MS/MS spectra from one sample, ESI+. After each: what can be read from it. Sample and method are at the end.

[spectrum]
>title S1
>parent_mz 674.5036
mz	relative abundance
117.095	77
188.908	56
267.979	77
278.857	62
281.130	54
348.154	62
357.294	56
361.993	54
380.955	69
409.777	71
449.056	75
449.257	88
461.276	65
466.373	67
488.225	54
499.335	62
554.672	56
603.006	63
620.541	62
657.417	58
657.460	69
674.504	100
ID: Tentative composition C33H72NO12+. A better scan would help confirm this. Some main peaks are unassigned, so the spectrum may be mixed. tR 5.2 min.

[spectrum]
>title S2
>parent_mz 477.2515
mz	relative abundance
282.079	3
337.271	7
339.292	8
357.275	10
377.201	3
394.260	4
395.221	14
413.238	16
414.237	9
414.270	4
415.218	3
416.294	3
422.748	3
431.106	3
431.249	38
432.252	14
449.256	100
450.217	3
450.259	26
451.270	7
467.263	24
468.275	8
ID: Losses from the precursor: CO to 449.256, CH2O2 to 431.249, CH2O2 + H2O to 413.238. No confident formula. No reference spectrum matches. tR 5.2 min.

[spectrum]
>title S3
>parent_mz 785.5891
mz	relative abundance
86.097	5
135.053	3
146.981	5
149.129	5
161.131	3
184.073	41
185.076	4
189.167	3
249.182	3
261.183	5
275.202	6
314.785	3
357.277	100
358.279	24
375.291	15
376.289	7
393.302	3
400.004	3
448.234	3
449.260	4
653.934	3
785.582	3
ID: Low-mass fragments fit 86.097 C5H12N+. No confident formula. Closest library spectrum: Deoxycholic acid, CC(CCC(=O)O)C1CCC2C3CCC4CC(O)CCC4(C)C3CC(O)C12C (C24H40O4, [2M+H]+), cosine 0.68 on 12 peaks; too weak to name it. tR 5.2 min.

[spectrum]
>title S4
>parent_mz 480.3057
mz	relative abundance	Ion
136.977	9
163.148	9	C12H19+
221.224	9
294.981	10
301.005	9
304.077	9
336.394	9
337.270	12
339.288	100	C21H39O3+
341.049	12
357.218	11
362.087	10
395.197	9
401.194	11
431.251	22
435.796	11
441.003	10
449.269	21	C22H42O7P+
450.262	15	C21H41NO7P+
467.271	11
473.491	10
477.512	11
ID: Ion C23H47NO7P+, likely [M+H]+ of C23H46NO7P; structure open. A better scan would help confirm this. tR 5.2 min.

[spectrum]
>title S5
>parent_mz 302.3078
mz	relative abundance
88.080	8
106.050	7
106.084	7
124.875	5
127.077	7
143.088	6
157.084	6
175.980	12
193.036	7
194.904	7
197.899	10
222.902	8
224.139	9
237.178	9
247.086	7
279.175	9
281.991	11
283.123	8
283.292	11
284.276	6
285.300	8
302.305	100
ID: Tentative composition C18H40NO2+. A better scan would help confirm this. tR 5.3 min.

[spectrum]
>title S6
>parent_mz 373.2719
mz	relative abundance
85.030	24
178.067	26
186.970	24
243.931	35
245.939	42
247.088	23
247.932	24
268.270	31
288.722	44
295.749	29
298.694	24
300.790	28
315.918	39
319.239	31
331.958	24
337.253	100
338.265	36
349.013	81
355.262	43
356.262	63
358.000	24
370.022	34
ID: Ion formula C24H37O3+; adduct and structure open. A better scan would help confirm this. Some main peaks are unassigned, so the spectrum may be mixed. tR 5.3 min.

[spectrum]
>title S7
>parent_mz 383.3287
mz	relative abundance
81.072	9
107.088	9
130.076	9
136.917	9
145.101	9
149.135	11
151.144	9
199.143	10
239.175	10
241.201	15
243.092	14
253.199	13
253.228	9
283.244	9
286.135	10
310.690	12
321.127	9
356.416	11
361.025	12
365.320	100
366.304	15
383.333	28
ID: Tentative composition C27H43O+. A better scan would help confirm this. tR 5.4 min.

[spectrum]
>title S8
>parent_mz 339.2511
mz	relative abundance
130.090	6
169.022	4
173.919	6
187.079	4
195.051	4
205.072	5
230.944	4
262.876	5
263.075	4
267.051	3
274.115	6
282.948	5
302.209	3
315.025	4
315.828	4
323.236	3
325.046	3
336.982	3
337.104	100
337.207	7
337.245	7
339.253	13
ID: Tentative composition C18H36NaO4+. Some main peaks are unassigned, so the spectrum may be mixed. tR 5.5 min.

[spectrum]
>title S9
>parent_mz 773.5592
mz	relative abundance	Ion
117.092	46	C6H13O2+
175.131	11
184.074	100	C5H15NO4P+
185.085	11
194.090	7
217.003	7
233.177	20
235.164	8
298.989	8
316.998	12
349.265	7
384.273	8
405.197	9
504.351	7
519.134	9
617.014	7
632.413	7	C36H59NO6P+
639.783	9
642.986	8
760.338	8
770.593	19
771.611	13
ID: A weak lead: SM 40:8;O2, C45H77N2O6P, [M+H]+. tR 5.7 min.

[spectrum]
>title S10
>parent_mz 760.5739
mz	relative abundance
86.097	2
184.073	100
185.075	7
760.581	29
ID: Probably PC 34:2, C42H80NO8P, as [M+H]+. The selected precursor is its M+2 isotope peak. tR 5.9 min.

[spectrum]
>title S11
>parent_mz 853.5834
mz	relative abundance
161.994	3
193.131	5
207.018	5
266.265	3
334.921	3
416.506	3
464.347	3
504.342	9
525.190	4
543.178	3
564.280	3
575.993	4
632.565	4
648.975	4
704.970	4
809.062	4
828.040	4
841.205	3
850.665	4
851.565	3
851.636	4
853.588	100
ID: Tentative composition C42H86NaO15+. Another ion of the same compound would help confirm this. tR 5.9 min.

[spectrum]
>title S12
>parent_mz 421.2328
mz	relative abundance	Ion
118.000	1
124.082	1
146.985	5	C4H4O4P+
164.997	2
170.906	1
221.054	6	C6H15NaO5P+
231.943	1
321.144	11	C12H27NaO6P+
339.213	2
341.220	2	C17H35NaO3P+
353.423	1
357.230	2
358.000	1
377.782	1
388.259	1
389.043	1
396.022	1
399.773	2
402.070	2
418.310	1
419.690	1
421.233	100	C18H39NaO7P+ (precursor)
ID: Tentatively Tri(butoxyethyl)phosphate, CCCCOCCOP(=O)(OCCOCCCC)OCCOCCCC (C18H39O7P, [M+Na]+). Likely class: Organic phosphoric acids and derivatives. tR 5.9 min.
Structure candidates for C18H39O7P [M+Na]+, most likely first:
  Tri(butoxyethyl)phosphate, CCCCOCCOP(=O)(OCCOCCCC)OCCOCCCC (0.63)
  not listed (0.37)

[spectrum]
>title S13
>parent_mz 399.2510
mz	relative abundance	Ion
83.087	8	C6H11+
98.985	11	H4O4P+
101.098	43
143.012	23
177.015	6	C2H10O7P+
181.021	6
198.969	6
199.074	99
200.083	6
225.036	6
296.284	6
298.672	6
299.163	100	C12H28O6P+ from *OP(=O)(OCCOCCCC)OCCOCCCC
300.168	19
321.209	9
331.212	7
339.202	6
340.222	6
357.229	14
379.787	7
397.290	18
399.251	96	C18H40O7P+ (precursor)
ID: [M+H]+ of C18H39O7P, probably Tri(butoxyethyl)phosphate, CCCCOCCOP(=O)(OCCOCCCC)OCCOCCCC. Likely class: Organic phosphoric acids and derivatives. tR 5.9 min.
Structure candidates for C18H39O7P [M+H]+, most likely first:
  Tri(butoxyethyl)phosphate, CCCCOCCOP(=O)(OCCOCCCC)OCCOCCCC (0.90)
  not listed (0.10)

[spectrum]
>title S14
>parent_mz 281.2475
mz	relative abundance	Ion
81.071	22
83.086	57	C6H11+
95.086	24	C7H11+
97.101	67	C7H13+
109.102	39	C8H13+
111.118	67	C8H15+
125.133	32	C9H17+
133.100	20
135.118	40	C10H15+
149.133	38	C11H17+
151.114	32
161.134	27
163.148	22	C12H19+
165.128	23	C11H17O+
175.151	19
179.144	17	C12H19O+
207.177	24
221.225	20	C16H29+
245.227	79	C18H29+
246.222	18
263.237	100	C18H31O+
264.241	36
ID: Ion C18H33O2+, likely [M+H]+ of C18H32O2; structure open. tR 6.0 min.

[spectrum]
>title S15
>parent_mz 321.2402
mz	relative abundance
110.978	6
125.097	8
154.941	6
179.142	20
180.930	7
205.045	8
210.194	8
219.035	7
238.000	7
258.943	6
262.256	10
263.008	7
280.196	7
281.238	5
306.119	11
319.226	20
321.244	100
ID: Tentative composition C20H33O3+. A better scan would help confirm this. tR 6.0 min.

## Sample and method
Source: Homo sapiens
Instrument: impact
This injection: time: day 12; material: feces; method: C18 reverse phase, ESI positive, Maxis Impact HD; clinical group: healthy; extract: ethanol-water (9:1)
Data set: Malawi Legume Study
